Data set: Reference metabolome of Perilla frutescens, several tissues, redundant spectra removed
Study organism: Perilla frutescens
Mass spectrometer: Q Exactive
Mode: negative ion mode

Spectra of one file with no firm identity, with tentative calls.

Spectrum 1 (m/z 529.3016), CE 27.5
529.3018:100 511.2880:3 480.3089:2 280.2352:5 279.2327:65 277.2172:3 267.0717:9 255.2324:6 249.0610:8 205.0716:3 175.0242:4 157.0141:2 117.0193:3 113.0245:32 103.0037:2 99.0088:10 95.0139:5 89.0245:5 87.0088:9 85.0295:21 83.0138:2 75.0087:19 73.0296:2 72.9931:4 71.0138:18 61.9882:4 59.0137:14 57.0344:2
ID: [M-H]- of C27H46O10; a weak lead is CCCCCC=CCC=CCCCCCCCC(=O)OCC(O)COC1OC(C(=O)O)C(O)C(O)C1O or something close to it. Estimated probability 0.51.
Candidates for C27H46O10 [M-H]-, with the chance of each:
0.37 CCCCCC=CCC=CCCCCCCCC(=O)OCC(O)COC1OC(C(=O)O)C(O)C(O)C1O
0.63 none of these

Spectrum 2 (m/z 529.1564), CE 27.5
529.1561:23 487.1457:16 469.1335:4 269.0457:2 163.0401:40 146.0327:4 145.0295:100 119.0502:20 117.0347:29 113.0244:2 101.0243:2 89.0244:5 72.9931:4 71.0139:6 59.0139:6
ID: Precursor loses C2H2O to 487.1457. [M-H]- of C23H30O14; a weak lead is CC(=O)OC1C(OC2(CO)OC(CO)C(O)C2OC(=O)C=Cc2ccc(O)cc2)OC(CO)C(O)C1O or something close to it. Estimated probability 0.52.
Candidates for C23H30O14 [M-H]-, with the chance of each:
0.19 CC(=O)OC1C(OC2(CO)OC(CO)C(O)C2OC(=O)C=Cc2ccc(O)cc2)OC(CO)C(O)C1O
0.81 none of these

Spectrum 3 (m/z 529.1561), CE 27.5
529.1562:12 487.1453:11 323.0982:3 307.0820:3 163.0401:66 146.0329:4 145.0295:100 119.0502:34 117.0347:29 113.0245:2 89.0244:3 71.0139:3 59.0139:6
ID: Precursor loses C2H2O to 487.1453. [M-H]- of C23H30O14; a weak lead is CC(=O)OC1C(OC2(CO)OC(CO)C(O)C2OC(=O)C=Cc2ccc(O)cc2)OC(CO)C(O)C1O or something close to it. Estimated probability 0.52.
Candidates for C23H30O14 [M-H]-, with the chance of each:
0.19 CC(=O)OC1C(OC2(CO)OC(CO)C(O)C2OC(=O)C=Cc2ccc(O)cc2)OC(CO)C(O)C1O
0.81 none of these

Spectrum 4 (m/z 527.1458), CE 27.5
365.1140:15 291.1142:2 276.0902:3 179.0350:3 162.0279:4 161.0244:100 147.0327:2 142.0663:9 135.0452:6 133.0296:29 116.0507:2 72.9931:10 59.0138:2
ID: By mass alone: 142.0663 C10H8N-, 72.9931 C2HO3-. No formula scored well. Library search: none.

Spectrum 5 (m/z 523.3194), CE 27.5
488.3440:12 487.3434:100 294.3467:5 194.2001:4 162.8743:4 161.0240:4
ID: Precursor loses HCl to 487.3434. Tentatively Asiatic Acid, CC1CCC2(C(=O)O)CCC3(C)C(=CCC4C5(C)CC(O)C(O)C(C)(CO)C5CCC43C)C2C1C (C30H48O5, [M+Cl]-). Estimated probability 0.61.
Candidates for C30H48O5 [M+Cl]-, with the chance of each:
0.61 Asiatic Acid, CC1CCC2(C(=O)O)CCC3(C)C(=CCC4C5(C)CC(O)C(O)C(C)(CO)C5CCC43C)C2C1C
0.09 euscaphic acid, CC1CCC2(C(=O)O)CCC3(C)C(=CCC4C5(C)CC(O)C(O)C(C)(C)C5CCC43C)C2C1(C)O
0.06 bayogenin, CC1(C)CCC2(C(=O)O)CCC3(C)C(=CCC4C5(C)CC(O)C(O)C(C)(CO)C5CCC43C)C2C1
0.24 none of these

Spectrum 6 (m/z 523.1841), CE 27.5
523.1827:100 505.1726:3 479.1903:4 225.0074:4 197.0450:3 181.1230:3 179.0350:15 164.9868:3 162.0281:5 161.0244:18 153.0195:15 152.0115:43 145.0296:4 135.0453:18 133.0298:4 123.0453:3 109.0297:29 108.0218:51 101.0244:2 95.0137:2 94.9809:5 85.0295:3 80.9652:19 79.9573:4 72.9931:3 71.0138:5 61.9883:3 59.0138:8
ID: By mass alone: 109.0297 C6H5O2-, 71.0138 C3H3O2-, 59.0138 C2H3O2-. Tentative formulas, best first: C22H35O12S- (88% of fragment height). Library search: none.

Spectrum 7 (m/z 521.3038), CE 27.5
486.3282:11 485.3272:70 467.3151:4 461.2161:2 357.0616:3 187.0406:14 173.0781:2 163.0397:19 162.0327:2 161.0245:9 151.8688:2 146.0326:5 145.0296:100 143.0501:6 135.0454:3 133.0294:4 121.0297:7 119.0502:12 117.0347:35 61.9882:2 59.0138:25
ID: Precursor loses HCl to 485.3272. Ion formula probably C30H46ClO5-. Estimated probability 0.84.

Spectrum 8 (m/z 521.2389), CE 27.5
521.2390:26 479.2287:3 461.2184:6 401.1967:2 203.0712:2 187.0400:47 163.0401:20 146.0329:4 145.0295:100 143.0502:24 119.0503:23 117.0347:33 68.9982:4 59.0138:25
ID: Ion formula probably C27H37O10-. Estimated probability 0.60.

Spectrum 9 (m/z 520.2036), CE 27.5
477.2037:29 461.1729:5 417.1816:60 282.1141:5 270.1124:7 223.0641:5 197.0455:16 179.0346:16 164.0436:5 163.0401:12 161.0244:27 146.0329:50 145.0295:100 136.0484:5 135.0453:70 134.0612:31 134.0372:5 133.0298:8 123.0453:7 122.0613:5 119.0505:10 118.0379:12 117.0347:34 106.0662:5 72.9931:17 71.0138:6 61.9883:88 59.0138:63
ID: By mass alone: 123.0453 C7H7O2-, 72.9931 C2HO3-, 59.0138 C2H3O2-. No formula scored well. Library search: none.

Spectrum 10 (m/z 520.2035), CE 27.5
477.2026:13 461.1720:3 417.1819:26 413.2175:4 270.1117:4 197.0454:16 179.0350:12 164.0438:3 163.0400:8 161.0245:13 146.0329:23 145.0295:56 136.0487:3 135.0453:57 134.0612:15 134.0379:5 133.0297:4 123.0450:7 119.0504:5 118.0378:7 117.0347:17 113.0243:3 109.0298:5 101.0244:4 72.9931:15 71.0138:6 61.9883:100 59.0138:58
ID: By mass alone: 134.0612 C8H8NO-, 72.9931 C2HO3-, 59.0138 C2H3O2-. No formula scored well. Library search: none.

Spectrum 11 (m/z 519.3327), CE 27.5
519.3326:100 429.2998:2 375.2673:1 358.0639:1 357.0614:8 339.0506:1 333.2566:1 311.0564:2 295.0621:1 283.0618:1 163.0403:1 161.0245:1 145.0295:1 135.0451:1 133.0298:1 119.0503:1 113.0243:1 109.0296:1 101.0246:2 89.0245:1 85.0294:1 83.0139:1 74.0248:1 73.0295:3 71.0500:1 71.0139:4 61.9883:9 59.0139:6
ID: Ion formula probably C30H47O7-.

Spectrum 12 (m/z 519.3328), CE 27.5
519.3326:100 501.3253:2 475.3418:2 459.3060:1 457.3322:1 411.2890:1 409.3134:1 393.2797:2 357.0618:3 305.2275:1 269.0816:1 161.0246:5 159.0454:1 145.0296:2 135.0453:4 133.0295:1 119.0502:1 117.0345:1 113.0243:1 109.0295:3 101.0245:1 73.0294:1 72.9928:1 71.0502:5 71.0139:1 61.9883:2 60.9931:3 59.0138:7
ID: Ion formula probably C30H47O7-. Estimated probability 0.90.

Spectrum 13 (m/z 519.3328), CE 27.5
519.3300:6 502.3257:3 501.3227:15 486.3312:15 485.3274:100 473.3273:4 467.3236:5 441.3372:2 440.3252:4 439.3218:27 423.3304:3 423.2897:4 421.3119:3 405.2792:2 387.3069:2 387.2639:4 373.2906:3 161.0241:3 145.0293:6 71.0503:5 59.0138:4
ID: Precursor loses H2O to 501.3227. Ion formula C30H47O7-; adduct and structure open.

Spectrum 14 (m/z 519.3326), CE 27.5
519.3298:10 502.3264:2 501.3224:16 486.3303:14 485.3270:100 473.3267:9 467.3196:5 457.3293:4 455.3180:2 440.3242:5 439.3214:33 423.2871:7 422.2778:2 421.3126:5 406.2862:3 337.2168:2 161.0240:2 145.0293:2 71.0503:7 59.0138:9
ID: Precursor loses H2O to 501.3224. Ion formula C30H47O7-; adduct and structure open.

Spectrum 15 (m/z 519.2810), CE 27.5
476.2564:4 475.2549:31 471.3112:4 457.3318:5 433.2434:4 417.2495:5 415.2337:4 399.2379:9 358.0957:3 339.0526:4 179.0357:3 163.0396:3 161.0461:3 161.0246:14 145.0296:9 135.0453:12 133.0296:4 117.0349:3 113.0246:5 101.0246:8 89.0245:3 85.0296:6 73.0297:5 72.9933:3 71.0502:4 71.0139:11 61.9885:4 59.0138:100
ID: Ion formula probably C25H43O11-. Estimated probability 0.84.
